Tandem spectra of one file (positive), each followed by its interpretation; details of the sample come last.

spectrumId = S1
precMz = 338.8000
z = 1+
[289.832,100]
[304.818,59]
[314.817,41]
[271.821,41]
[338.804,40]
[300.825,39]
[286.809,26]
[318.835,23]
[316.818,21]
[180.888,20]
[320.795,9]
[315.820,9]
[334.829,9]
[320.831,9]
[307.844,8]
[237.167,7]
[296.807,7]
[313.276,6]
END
Likely inorganic or metal-containing ion. Eluted at 421 s.

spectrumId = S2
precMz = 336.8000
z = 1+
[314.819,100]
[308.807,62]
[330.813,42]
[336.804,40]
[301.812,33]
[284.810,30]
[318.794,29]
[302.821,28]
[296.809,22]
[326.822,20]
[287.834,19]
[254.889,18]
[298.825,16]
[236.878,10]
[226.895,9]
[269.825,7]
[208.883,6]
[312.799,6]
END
Likely inorganic or metal-containing ion. Eluted at 422 s.

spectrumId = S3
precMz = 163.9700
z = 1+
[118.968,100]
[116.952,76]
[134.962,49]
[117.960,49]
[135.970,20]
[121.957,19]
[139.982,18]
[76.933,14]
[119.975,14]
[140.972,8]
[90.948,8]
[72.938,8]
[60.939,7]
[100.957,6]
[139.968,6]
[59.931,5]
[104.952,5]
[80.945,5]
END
Likely inorganic or metal-containing ion. Eluted at 422 s.

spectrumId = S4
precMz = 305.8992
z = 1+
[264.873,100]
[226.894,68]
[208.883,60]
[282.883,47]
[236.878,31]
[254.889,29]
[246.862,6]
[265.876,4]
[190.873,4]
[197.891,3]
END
Likely inorganic or metal-containing ion. Eluted at 423 s.

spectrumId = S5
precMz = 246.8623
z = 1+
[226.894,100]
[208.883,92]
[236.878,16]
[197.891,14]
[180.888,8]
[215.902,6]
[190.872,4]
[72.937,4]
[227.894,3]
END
Likely inorganic or metal-containing ion. Eluted at 423 s.

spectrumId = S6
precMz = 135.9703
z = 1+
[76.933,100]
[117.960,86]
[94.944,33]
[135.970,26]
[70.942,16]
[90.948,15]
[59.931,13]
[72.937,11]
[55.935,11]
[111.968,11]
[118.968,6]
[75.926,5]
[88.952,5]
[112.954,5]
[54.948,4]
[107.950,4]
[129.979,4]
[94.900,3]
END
Likely inorganic or metal-containing ion. Eluted at 423 s.

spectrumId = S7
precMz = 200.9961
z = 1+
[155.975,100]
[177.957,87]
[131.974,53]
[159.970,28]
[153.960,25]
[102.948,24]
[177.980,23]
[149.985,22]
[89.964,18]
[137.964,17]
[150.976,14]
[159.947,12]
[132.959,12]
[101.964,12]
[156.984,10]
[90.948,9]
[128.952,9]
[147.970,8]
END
Likely inorganic or metal-containing ion. Eluted at 424 s.

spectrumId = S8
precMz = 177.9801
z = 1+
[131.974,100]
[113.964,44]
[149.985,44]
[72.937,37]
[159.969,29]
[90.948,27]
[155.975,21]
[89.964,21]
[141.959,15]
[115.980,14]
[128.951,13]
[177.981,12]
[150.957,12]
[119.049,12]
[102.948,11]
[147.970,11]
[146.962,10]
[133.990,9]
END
Likely inorganic or metal-containing ion. Eluted at 425 s.

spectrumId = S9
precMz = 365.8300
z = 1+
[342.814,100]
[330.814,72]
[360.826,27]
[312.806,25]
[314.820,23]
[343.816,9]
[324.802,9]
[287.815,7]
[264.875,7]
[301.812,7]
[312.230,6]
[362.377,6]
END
Likely inorganic or metal-containing ion. Eluted at 425 s.

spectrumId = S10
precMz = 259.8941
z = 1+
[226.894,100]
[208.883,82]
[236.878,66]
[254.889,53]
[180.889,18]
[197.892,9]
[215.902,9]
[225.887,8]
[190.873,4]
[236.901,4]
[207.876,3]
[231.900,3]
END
Likely inorganic or metal-containing ion. Eluted at 427 s.

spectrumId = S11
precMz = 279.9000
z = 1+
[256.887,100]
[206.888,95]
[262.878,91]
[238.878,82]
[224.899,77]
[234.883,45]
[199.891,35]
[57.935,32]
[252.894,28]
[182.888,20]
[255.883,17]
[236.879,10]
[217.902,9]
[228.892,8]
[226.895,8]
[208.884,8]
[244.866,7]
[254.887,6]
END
Likely inorganic or metal-containing ion. Eluted at 428 s.

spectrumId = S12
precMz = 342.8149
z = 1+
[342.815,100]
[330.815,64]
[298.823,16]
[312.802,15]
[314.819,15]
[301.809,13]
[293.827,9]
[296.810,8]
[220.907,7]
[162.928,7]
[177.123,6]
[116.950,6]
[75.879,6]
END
Likely inorganic or metal-containing ion. Eluted at 429 s.

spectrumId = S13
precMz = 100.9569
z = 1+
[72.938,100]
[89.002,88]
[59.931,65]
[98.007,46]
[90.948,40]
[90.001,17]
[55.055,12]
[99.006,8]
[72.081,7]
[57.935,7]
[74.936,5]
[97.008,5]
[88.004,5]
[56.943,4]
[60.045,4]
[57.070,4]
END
Likely inorganic or metal-containing ion. Eluted at 430 s.

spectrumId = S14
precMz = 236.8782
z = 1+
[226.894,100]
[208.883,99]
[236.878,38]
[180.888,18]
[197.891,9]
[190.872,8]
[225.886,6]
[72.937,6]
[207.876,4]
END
Likely inorganic or metal-containing ion. Eluted at 434 s.

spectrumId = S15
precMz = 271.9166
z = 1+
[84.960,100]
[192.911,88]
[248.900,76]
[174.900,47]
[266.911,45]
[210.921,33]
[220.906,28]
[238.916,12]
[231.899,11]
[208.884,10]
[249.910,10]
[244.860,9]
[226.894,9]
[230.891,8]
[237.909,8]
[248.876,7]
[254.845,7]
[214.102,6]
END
Likely inorganic or metal-containing ion. Eluted at 435 s.

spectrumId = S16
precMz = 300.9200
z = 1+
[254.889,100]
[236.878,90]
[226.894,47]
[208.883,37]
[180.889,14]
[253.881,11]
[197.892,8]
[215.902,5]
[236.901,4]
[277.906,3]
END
Likely inorganic or metal-containing ion. Eluted at 445 s.

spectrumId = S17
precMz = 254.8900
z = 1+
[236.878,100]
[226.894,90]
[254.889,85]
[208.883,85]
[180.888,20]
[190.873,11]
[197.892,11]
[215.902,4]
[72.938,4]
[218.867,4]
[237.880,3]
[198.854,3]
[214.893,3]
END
Likely inorganic or metal-containing ion. Eluted at 451 s.

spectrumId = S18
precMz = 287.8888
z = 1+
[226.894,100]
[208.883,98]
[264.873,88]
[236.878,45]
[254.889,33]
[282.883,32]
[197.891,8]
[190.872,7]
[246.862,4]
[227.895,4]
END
Likely inorganic or metal-containing ion. Eluted at 451 s.

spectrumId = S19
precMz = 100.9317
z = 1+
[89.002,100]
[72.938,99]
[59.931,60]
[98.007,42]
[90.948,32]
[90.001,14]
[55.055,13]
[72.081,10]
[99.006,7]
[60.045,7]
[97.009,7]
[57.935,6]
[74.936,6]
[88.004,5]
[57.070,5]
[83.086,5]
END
Probably not a sample metabolite as such: iron adduct ion, FeCHO2+. Eluted at 451 s.

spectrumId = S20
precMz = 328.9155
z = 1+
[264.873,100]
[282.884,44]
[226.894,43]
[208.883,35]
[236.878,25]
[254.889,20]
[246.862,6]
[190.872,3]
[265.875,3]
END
Likely inorganic or metal-containing ion. Eluted at 452 s.

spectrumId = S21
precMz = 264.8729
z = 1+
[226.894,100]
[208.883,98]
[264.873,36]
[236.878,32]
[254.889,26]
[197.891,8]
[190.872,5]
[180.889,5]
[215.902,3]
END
Likely inorganic or metal-containing ion. Eluted at 452 s.

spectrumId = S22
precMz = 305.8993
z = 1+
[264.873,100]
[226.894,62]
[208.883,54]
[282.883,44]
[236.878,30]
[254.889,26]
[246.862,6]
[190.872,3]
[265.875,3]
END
Likely inorganic or metal-containing ion. Eluted at 453 s.

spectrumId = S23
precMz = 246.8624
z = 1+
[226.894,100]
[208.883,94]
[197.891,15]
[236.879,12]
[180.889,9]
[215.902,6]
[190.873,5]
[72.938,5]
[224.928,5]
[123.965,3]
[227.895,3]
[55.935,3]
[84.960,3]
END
Likely inorganic or metal-containing ion. Eluted at 453 s.

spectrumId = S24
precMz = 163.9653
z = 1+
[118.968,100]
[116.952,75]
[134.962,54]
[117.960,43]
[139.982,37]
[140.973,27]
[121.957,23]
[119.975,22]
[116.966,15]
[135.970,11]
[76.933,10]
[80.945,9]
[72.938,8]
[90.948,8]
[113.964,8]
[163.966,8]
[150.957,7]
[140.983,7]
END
Likely inorganic or metal-containing ion. Eluted at 453 s.

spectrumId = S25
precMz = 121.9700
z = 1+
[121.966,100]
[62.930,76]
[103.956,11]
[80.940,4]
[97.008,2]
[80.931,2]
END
Likely inorganic or metal-containing ion. Eluted at 454 s.

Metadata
Instrument: Q Exactive
Study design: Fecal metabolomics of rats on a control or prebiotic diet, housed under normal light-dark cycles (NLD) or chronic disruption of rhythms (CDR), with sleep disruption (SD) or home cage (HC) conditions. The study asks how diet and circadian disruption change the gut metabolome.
Run type: blank
Study: ONR Primary - Rat - fecal
